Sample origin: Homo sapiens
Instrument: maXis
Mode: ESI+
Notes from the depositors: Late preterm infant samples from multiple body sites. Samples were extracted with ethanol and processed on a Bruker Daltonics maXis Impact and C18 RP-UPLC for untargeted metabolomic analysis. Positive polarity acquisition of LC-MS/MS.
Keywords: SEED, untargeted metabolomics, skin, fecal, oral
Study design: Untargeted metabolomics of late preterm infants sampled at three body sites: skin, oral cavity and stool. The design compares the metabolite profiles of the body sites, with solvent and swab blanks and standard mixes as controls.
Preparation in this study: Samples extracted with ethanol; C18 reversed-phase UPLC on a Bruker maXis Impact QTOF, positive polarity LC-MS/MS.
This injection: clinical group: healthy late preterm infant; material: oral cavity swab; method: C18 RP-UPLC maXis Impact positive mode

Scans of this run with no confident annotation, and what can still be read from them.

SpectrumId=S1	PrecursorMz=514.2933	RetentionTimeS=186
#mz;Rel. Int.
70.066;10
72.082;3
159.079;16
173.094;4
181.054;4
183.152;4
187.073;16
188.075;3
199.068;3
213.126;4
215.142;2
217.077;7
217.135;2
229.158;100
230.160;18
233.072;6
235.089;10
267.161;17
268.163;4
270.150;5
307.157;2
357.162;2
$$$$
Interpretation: Ion formula C23H40N5O8+; adduct and structure open. A better scan would help confirm this.
Peak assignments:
70.066 C4H8N+
213.126 C15H17O+
229.158 C16H21O+
235.089 C15H11N2O+
270.150 C17H20NO2+

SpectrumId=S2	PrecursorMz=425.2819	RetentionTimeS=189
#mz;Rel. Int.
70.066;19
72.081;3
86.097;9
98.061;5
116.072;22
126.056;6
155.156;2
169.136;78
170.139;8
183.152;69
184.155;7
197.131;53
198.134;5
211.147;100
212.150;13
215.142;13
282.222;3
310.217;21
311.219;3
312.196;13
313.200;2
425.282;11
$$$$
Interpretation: Fragments with one fitting formula: 126.056 C6H8NO2+, 116.072 C5H10NO2+, 86.097 C5H12N+, 70.066 C4H8N+. Commonly read as 70.066 (proline immonium), though other structures fit. Formula: undetermined. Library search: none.

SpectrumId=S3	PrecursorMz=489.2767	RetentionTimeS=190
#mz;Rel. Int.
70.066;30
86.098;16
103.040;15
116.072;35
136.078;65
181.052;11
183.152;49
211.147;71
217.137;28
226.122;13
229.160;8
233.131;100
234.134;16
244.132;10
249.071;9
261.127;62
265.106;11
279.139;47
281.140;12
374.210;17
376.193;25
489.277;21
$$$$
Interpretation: Tentatively CC(C)CC(N)C(=O)N1CCCC1C(=O)NC(Cc1ccc(O)cc1)C(=O)N1CCCC1C(=O)O or a related isomer (C25H36N4O6, [M+H]+). Class: Polypeptides. A better scan would help confirm this.
Chance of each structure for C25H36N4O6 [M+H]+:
27% CC(C)CC(N)C(=O)N1CCCC1C(=O)NC(Cc1ccc(O)cc1)C(=O)N1CCCC1C(=O)O
4% CCC(C)C(N)C(=O)N1CCCC1C(=O)NC(Cc1ccc(O)cc1)C(=O)N1CCCC1C(=O)O (in silico)
69% not listed
Peak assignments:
70.066 C4H8N+
86.098 C5H12N+
103.040 C4H7O3+
116.072 C5H10NO2+
211.147 C16H19+
226.122 C15H16NO+
229.160 C16H21O+
233.131 C18H17+
244.132 C15H18NO2+
261.127 C19H17O+
279.139 C19H19O2+
376.193 C24H26NO3+

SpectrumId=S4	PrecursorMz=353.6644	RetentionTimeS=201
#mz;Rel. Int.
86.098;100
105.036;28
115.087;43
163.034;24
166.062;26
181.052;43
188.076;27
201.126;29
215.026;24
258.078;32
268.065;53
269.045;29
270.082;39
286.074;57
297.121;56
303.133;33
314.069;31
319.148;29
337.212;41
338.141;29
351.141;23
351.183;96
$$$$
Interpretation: Fragments with one fitting formula: 115.087 C5H11N2O+, 86.098 C5H12N+. Commonly read as 86.098 (leucine or isoleucine immonium), though other structures fit. Formula: undetermined. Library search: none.

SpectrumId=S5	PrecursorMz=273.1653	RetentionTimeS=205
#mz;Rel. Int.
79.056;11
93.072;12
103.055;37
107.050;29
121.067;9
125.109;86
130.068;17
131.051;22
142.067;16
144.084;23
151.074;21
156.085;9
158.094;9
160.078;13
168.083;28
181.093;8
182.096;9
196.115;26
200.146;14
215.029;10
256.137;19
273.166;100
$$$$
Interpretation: Losses from the precursor: NH3 to 256.137. Ranked ion formulas (unconfirmed): C13H25N2O2S+ (score 0.66, explains 82%). If right, neutral C13H24N2O2S, [M+H]+. If C13H25N2O2S+: fragments: 256.137 C13H22NO2S+, 200.146 C11H22NS+, 196.115 C11H18NS+, 168.083 C9H14NS+, 160.078 C7H14NOS+, 156.085 C8H14NS+, 151.074 C9H11O2+, 144.084 C7H14NS+, 142.067 C10H8N+, 131.051 C6H11OS+, 130.068 C6H12NS+, 125.109 C7H13N2+, 121.067 C5H13OS+, 107.050 C7H7O+, 103.055 C8H7+. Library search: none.

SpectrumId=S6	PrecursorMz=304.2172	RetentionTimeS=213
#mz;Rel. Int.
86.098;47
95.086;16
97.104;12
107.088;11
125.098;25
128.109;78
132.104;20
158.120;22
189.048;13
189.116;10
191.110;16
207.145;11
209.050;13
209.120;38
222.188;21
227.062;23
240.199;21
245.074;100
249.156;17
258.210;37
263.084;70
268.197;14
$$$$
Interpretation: Losses from the precursor: 2 H2O to 268.197, CH2O2 to 258.210, CH2O2 + H2O to 240.199. Fragments with one fitting formula: 95.086 C7H11+, 86.098 C5H12N+. Commonly read as 86.098 (leucine or isoleucine immonium), though other structures fit. Formula: undetermined. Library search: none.

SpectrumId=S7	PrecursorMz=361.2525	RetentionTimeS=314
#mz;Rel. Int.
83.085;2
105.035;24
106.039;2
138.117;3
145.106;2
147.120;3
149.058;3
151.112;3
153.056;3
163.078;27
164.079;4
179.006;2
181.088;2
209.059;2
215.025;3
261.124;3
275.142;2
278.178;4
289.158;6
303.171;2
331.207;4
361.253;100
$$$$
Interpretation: Fragments with one fitting formula: 83.085 C6H11+. Ranked ion formulas (unconfirmed): C18H37N2O3S+ (score 0.15, explains 79%). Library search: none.
